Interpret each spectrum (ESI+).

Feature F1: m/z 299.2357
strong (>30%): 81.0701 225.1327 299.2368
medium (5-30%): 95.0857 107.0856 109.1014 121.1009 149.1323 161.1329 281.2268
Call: Tentative composition C21H31O+. RT = 4.3 min.
Peak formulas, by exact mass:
m/z 81.0701 C6H9+
m/z 95.0857 C7H11+
m/z 107.0856 C8H11+ (C13H20O lost)
m/z 109.1014 C8H13+ (C13H18O lost)
m/z 121.1009 C9H13+ (C12H18O lost)
m/z 149.1323 C11H17+ (C10H14O lost)
m/z 161.1329 C12H17+ (C9H14O lost)
m/z 281.2268 C21H29+ (H2O lost)
m/z 299.2368 C21H31O+ precursor

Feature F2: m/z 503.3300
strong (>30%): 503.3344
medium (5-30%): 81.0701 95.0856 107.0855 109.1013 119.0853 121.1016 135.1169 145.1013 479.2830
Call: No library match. Candidate ion formulas, none certain: C29H47N2O3S+ (87% of fragment height). By mass alone: 145.1013 C11H13+, 135.1169 C10H15+, 121.1016 C9H13+, 119.0853 C9H11+, 109.1013 C8H13+, 107.0855 C8H11+, 95.0856 C7H11+, 81.0701 C6H9+. RT = 4.3 min

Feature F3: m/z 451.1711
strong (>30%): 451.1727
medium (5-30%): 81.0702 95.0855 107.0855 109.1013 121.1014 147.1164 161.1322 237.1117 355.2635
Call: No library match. No formula scored well. By mass alone: 161.1322 C12H17+, 147.1164 C11H15+, 121.1014 C9H13+, 109.1013 C8H13+, 107.0855 C8H11+, 95.0855 C7H11+, 81.0702 C6H9+. RT = 4.3 min

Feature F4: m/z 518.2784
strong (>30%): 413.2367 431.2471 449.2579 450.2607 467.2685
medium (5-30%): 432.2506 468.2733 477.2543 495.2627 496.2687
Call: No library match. Candidate ion formulas, none certain: C25H44NO8S+ (83% of fragment height). RT = 4.3 min

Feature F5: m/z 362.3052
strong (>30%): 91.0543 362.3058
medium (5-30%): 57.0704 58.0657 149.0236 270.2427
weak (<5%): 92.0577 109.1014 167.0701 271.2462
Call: Likely C[N+](C)(CCCCCCCCCCCCCC(=O)O)Cc1ccccc1 or a close isomer (C23H40NO2, [M]+). Class: Benzene and substituted derivatives. RT = 4.4 min.
Peak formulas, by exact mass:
m/z 57.0704 C4H9+
m/z 58.0657 C3H8N+
m/z 91.0543 C7H7+
m/z 270.2427 C16H32NO2+ (C7H8 lost)
m/z 362.3058 C23H40NO2+ precursor
Candidates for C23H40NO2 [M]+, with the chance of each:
C[N+](C)(CCCCCCCCCCCCCC(=O)O)Cc1ccccc1, p=75%
other, p=25%

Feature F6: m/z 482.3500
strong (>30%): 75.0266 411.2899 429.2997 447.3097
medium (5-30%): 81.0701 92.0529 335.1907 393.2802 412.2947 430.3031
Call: Tentative composition C27H48NO6+. A better scan would help confirm this. RT = 4.4 min.
Peak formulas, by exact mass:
m/z 81.0701 C6H9+
m/z 393.2802 C27H37O2+ (H11NO4 lost)
m/z 411.2899 C27H39O3+ (H9NO3 lost)
m/z 429.2997 C27H41O4+ (2 H2O + NH3 lost)
m/z 447.3097 C27H43O5+ (H2O + NH3 lost)
Candidates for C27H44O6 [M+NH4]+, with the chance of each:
CC(CC=CC(CO)C(=O)O)C1CCC2C3C(O)CC4CC(O)CCC4(C)C3CC(O)C12C, p=15%
other, p=85%

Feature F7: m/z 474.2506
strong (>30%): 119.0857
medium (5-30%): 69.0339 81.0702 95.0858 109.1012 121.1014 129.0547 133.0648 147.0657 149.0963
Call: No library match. Candidate ion formulas, none certain: C26H36NO7+ (92% of fragment height); C23H40NO7S+ (96% of fragment height). By mass alone: 121.1014 C9H13+, 119.0857 C9H11+, 109.1012 C8H13+, 95.0858 C7H11+, 81.0702 C6H9+. RT = 4.4 min

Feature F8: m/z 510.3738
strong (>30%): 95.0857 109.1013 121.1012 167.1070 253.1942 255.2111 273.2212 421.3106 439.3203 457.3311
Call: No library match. No formula scored well. By mass alone: 121.1012 C9H13+, 109.1013 C8H13+, 95.0857 C7H11+. RT = 4.4 min

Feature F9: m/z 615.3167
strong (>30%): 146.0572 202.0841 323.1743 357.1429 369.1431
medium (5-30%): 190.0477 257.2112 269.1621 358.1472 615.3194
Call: Ion C33H44N4NaO6+, likely [M+Na]+ of C33H44N4O6; structure open. Class: Tetrapyrroles and derivatives. RT = 4.4 min.
Peak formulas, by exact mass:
m/z 190.0477 C8H9NNaO3+
m/z 202.0841 C10H13NNaO2+
m/z 257.2112 C15H29O3+
m/z 615.3194 C33H44N4NaO6+ precursor
Candidates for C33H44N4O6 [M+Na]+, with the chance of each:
C=CC1=C(C)C(Cc2[nH]c(CC3=C(CCC(=O)O)C(C)C(=CC4NC(=O)C(C)C4CC)N3)c(CCC(=O)O)c2C)NC1=O, p=23%
other, p=77%

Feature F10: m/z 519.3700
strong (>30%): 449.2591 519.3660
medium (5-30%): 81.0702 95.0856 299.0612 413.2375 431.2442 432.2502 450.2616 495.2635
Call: Ion C29H52NaO6+, likely [M+Na]+ of C29H52O6; structure open. RT = 4.4 min

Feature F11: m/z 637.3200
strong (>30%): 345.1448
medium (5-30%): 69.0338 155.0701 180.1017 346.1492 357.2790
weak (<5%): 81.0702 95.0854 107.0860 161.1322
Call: Tentative composition C34H45N4O8+. RT = 4.4 min.
Peak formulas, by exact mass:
m/z 69.0338 C4H5O+
m/z 81.0702 C6H9+
m/z 155.0701 C8H11O3+
m/z 180.1017 C10H14NO2+
m/z 345.1448 C18H21N2O5+
m/z 357.2790 C24H37O2+

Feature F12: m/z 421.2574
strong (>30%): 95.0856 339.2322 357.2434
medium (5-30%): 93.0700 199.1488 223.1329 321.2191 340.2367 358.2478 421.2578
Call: Ion C24H37O6+, likely [M+H]+ of C24H36O6; structure open. Class: Steroids and steroid derivatives. RT = 4.4 min.
Peak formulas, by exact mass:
m/z 93.0700 C7H9+
m/z 95.0856 C7H11+
m/z 199.1488 C15H19+
m/z 223.1329 C13H19O3+ (C11H18O3 lost)
m/z 339.2322 C23H31O2+ (CH6O4 lost)
m/z 357.2434 C23H33O3+ (CH2O2 + H2O lost)
m/z 421.2578 C24H37O6+ precursor

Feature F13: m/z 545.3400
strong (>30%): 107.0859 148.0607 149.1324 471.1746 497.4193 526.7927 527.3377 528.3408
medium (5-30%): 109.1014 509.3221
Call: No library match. No formula scored well. By mass alone: 149.1324 C11H17+, 109.1014 C8H13+, 107.0859 C8H11+. RT = 4.4 min

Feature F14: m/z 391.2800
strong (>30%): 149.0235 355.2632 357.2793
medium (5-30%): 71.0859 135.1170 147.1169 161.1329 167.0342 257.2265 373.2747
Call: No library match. No formula scored well. By mass alone: 161.1329 C12H17+, 147.1169 C11H15+, 135.1170 C10H15+, 71.0859 C5H11+. RT = 4.4 min

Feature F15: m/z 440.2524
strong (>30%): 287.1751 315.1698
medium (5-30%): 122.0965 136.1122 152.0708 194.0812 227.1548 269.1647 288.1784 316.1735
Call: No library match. No formula scored well. By mass alone: 136.1122 C9H14N+, 122.0965 C8H12N+. RT = 4.4 min

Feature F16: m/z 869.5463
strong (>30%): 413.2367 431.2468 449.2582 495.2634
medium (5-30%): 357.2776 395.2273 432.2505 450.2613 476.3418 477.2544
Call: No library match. No formula scored well. RT = 4.4 min

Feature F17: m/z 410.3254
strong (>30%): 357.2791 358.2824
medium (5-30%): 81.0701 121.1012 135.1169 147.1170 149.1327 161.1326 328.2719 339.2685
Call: Likely Deoxycholic acid, CC(CCC(=O)O)C1CCC2C3CCC4CC(O)CCC4(C)C3CC(O)C12C or a close isomer (C24H40O4, [M+NH4]+). Class: Steroids and steroid derivatives. RT = 4.5 min.
Peak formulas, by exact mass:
m/z 81.0701 C6H9+
m/z 121.1012 C9H13+
m/z 135.1169 C10H15+
m/z 147.1170 C11H15+
m/z 149.1327 C11H17+
m/z 161.1326 C12H17+
m/z 339.2685 C24H35O+ (H9NO3 lost)
m/z 357.2791 C24H37O2+ (2 H2O + NH3 lost)
Candidates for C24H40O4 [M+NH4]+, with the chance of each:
Deoxycholic acid, CC(CCC(=O)O)C1CCC2C3CCC4CC(O)CCC4(C)C3CC(O)C12C, p=41%
Hyodeoxycholic acid, CC(CCC(=O)O)C1CCC2C3CC(O)C4CC(O)CCC4(C)C3CCC12C, p=8%
ChenoDeoxyCholic acid, CC(CCC(=O)O)C1CCC2C3C(O)CC4CC(O)CCC4(C)C3CCC12C, p=8%
CC(CCC(=O)O)C1CCC2C3CCC4CC(O)CCC4(C)C3C(O)CC12C, p=4%
11beta,12beta-Dihydroxy-5beta-cholan-24-oic Acid, CC(CCC(=O)O)C1CCC2C3CCC4CCCCC4(C)C3C(O)C(O)C12C, p=4%
other, p=35%

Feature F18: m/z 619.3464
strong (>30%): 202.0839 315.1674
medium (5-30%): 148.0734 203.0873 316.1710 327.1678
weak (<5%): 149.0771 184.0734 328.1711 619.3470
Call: [M+Na]+ of C33H48N4O6, probably Stercobilinogen, CCC1C(=O)NC(Cc2[nH]c(Cc3[nH]c(CC4NC(=O)C(C)C4CC)c(C)c3CCC(=O)O)c(CCC(=O)O)c2C)C1C. RT = 4.5 min.
Peak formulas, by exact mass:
m/z 148.0734 C7H11NNaO+
m/z 202.0839 C10H13NNaO2+
m/z 619.3470 C33H48N4NaO6+ precursor
Candidates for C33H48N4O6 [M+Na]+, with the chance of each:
Stercobilinogen, CCC1C(=O)NC(Cc2[nH]c(Cc3[nH]c(CC4NC(=O)C(C)C4CC)c(C)c3CCC(=O)O)c(CCC(=O)O)c2C)C1C, p=77%
other, p=23%

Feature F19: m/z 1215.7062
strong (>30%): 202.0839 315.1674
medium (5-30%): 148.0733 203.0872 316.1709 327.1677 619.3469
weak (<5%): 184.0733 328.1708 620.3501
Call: Tentative composition C66H96N8NaO12+. Class: Tetrapyrroles and derivatives. RT = 4.5 min.
Peak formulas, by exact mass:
m/z 148.0733 C7H11NNaO+
Candidates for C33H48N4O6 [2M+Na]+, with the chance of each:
Stercobilinogen, CCC1C(=O)NC(Cc2[nH]c(Cc3[nH]c(CC4NC(=O)C(C)C4CC)c(C)c3CCC(=O)O)c(CCC(=O)O)c2C)C1C, p=30%
other, p=70%

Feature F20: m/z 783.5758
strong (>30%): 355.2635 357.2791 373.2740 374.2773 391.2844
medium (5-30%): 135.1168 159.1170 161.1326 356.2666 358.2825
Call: Tentative composition C48H79O8+. RT = 4.6 min.
Peak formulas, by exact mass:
m/z 135.1168 C10H15+
m/z 159.1170 C12H15+
m/z 161.1326 C12H17+
m/z 355.2635 C24H35O2+
m/z 357.2791 C24H37O2+
m/z 373.2740 C24H37O3+
m/z 391.2844 C24H39O4+

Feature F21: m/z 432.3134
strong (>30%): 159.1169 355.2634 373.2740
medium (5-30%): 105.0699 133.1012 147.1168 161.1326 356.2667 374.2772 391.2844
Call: Tentative composition C26H42NO4+. A better scan would help confirm this. RT = 4.6 min.
Peak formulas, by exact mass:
m/z 105.0699 C8H9+
m/z 133.1012 C10H13+
m/z 147.1168 C11H15+
m/z 159.1169 C12H15+
m/z 161.1326 C12H17+
m/z 355.2634 C24H35O2+ (C2H7NO2 lost)
m/z 373.2740 C24H37O3+ (C2H5NO lost)
m/z 391.2844 C24H39O4+ (C2H3N lost)

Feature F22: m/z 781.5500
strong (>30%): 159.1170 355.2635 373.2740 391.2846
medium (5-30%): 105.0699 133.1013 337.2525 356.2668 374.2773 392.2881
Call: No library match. No formula scored well. By mass alone: 159.1170 C12H15+, 133.1013 C10H13+, 105.0699 C8H9+. RT = 4.6 min

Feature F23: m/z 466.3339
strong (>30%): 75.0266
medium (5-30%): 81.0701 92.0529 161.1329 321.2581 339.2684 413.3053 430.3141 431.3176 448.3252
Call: [M+H]+ of C27H47NO3S; a weak lead is CSCCNC(=O)CCC(C)C1CCC2C3CCC4CC(O)CCC4(C)C3CC(O)C12C or something close to it. Class: Steroids and steroid derivatives. RT = 4.6 min.
Peak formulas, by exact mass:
m/z 75.0266 C3H7S+
m/z 81.0701 C6H9+
m/z 92.0529 C3H10NS+
m/z 161.1329 C12H17+
m/z 321.2581 C24H33+ (C3H15NO3S lost)
m/z 339.2684 C24H35O+ (C3H13NO2S lost)
m/z 430.3141 C27H44NOS+ (2 H2O lost)
m/z 448.3252 C27H46NO2S+ (H2O lost)
Candidates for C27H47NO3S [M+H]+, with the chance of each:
CSCCNC(=O)CCC(C)C1CCC2C3CCC4CC(O)CCC4(C)C3CC(O)C12C, p=43%
CSCCNC(=O)CCC(C)C1CCC2C3C(O)CC4CC(O)CCC4(C)C3CCC12C, p=19%
other, p=38%

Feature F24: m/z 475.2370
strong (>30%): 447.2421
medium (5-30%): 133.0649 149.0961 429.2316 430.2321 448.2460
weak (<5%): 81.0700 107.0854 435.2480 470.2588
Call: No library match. Candidate ion formulas, none certain: C32H31N2O2+ (79% of fragment height). Precursor loses CO to 447.2421, CH2O2 to 429.2316. RT = 4.6 min

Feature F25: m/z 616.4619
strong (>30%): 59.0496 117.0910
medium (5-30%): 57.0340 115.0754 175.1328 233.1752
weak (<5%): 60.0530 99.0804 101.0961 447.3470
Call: [M+NH4]+ of C30H62O11, probably PPG (10), CC(O)COC(C)COC(C)COC(C)COC(C)COC(C)COC(C)COC(C)COC(C)COC(C)CO. Class: Organooxygen compounds. RT = 4.6 min.
Peak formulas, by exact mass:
m/z 57.0340 C3H5O+
m/z 59.0496 C3H7O+
m/z 115.0754 C6H11O2+
m/z 117.0910 C6H13O2+
m/z 175.1328 C9H19O3+
m/z 233.1752 C12H25O4+
Candidates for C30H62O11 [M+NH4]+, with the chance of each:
PPG (10), CC(O)COC(C)COC(C)COC(C)COC(C)COC(C)COC(C)COC(C)COC(C)COC(C)CO, p=81%
CC(O)COC(C)COC(C)COC(C)COC(C)COCC(C)OCC(C)OCC(C)OCC(C)OCC(C)O, p=6%
other, p=13%

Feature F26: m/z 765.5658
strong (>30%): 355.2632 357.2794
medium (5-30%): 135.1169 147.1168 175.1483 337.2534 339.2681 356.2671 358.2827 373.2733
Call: [M+H]+ of C48H76O7; a weak lead is CC(CCC(=O)OC1CCC2(C)C(C1)CC(O)C1C2CCC2(C)C(C(C)CCC(=O)O)CCC12)C1CCC2C3C(=O)CC4CC(O)CCC4(C)C3CCC12C or something close to it. Class: Steroids and steroid derivatives. RT = 4.7 min.
Peak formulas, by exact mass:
m/z 135.1169 C10H15+
m/z 147.1168 C11H15+
m/z 175.1483 C13H19+
m/z 337.2534 C24H33O+
m/z 339.2681 C24H35O+
m/z 355.2632 C24H35O2+
m/z 357.2794 C24H37O2+
m/z 373.2733 C24H37O3+
Candidates, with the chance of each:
CC(CCC(=O)OC1CCC2(C)C(C1)CC(O)C1C2CCC2(C)C(C(C)CCC(=O)O)CCC12)C1CCC2C3C(=O)CC4CC(O)CCC4(C)C3CCC12C as [M+H]+, p=28%
CC(CCC(=O)O)C1CCC2C3C(O)CC4CC(OC(=O)CCC(C)C5CCC6C7C(O)CC8CC(O)CCC8(C)C7CC(O)C56C)CCC4(C)C3CCC12C as [M+H-H2O]+, p=9%
CC(CCC(=O)OC1CCC2(C)C(CCC3C2CC(O)C2(C)C(C(C)CCC(=O)O)CCC32)C1)C1CCC2C3CCC4CC(O)CCC4(C)C3CC(=O)C12C as [M+H]+, p=5%
other, p=58%

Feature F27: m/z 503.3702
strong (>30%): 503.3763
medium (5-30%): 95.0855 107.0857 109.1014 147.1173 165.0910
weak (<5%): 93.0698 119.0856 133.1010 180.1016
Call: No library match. Candidate ion formulas, none certain: C26H51N2O7+ (96% of fragment height); C31H51O5+ (95% of fragment height). By mass alone: 147.1173 C11H15+, 133.1010 C10H13+, 119.0856 C9H11+, 109.1014 C8H13+, 107.0857 C8H11+, 95.0855 C7H11+, 93.0698 C7H9+. RT = 4.7 min

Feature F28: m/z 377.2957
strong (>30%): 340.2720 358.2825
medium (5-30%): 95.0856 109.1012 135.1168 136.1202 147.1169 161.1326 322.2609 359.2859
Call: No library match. No formula scored well. By mass alone: 161.1326 C12H17+, 147.1169 C11H15+, 135.1168 C10H15+, 109.1012 C8H13+, 95.0856 C7H11+. RT = 4.7 min

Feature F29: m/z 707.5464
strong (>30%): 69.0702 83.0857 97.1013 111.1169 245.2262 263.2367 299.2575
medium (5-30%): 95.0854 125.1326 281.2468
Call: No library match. Candidate ion formulas, none certain: C42H75O8+ (93% of fragment height). The first would be C42H74O8 as [M+H]+. If C42H75O8+: peaks explained: 299.2575 C18H35O3+, 281.2468 C18H33O2+, 263.2367 C18H31O+, 245.2262 C18H29+, 125.1326 C9H17+, 111.1169 C8H15+, 97.1013 C7H13+, 95.0854 C7H11+, 83.0857 C6H11+, 69.0702 C5H9+. RT = 4.8 min

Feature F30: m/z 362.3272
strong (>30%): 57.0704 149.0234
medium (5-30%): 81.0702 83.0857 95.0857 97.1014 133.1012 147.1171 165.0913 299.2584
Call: Ion C20H44NO4+, likely [M+NH4]+ of C20H40O4; structure open. A better scan would help confirm this. RT = 4.8 min.
Peak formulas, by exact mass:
m/z 57.0704 C4H9+
m/z 81.0702 C6H9+
m/z 83.0857 C6H11+
m/z 95.0857 C7H11+
m/z 97.1014 C7H13+
m/z 133.1012 C10H13+
m/z 147.1171 C11H15+
m/z 299.2584 C18H35O3+ (C2H9NO lost)

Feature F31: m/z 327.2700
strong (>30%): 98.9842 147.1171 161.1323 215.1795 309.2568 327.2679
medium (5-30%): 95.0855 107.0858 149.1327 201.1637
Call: Composition C23H35O+; not identified further. RT = 4.8 min.
Peak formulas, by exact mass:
m/z 95.0855 C7H11+
m/z 107.0858 C8H11+
m/z 147.1171 C11H15+ (C12H20O lost)
m/z 149.1327 C11H17+ (C12H18O lost)
m/z 161.1323 C12H17+ (C11H18O lost)
m/z 201.1637 C15H21+ (C8H14O lost)
m/z 215.1795 C16H23+ (C7H12O lost)
m/z 309.2568 C23H33+ (H2O lost)
m/z 327.2679 C23H35O+ precursor
Candidates, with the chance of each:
C=C1C=CCC23CCC4C(CCC5CC(O)CCC54C)C2CCC13 as [M+H]+, p=23%
C#CC(C)C1CCC2C3CC=C4CC(O)CCC4(C)C3CCC12C as [M+H]+, p=10%
C=C=CC(O)C1CCC2C3CCC4CC(O)CCC4(C)C3CCC12C as [M+H-H2O]+, p=5%
other, p=62%

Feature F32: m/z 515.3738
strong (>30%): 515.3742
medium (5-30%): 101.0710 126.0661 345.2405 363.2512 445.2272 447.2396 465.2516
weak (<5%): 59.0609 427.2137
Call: Tentative composition C32H51O5+. A better scan would help confirm this. RT = 4.8 min

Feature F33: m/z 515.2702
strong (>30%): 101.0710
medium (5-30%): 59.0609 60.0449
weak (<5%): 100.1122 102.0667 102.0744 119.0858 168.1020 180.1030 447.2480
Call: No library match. No formula scored well. By mass alone: 101.0710 C4H9N2O+, 60.0449 C2H6NO+, 59.0609 C2H7N2+. RT = 4.9 min

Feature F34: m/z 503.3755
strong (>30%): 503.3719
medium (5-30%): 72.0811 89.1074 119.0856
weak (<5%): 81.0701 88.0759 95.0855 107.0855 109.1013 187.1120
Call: Ion C31H51O5+, likely [M+H]+ of C31H50O5; structure open. A better scan would help confirm this. RT = 4.9 min.
Peak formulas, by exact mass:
m/z 81.0701 C6H9+
m/z 95.0855 C7H11+
m/z 107.0855 C8H11+
m/z 109.1013 C8H13+
m/z 119.0856 C9H11+
m/z 187.1120 C13H15O+
m/z 503.3719 C31H51O5+ precursor

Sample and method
Sample origin: Rattus norvegicus
MS platform: Q Exactive
Study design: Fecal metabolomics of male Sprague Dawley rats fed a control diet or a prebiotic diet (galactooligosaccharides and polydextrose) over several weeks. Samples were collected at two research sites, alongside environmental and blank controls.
Material: feces
Project: ONR RatStudy
Tags: Sleep Deprivation
MassIVE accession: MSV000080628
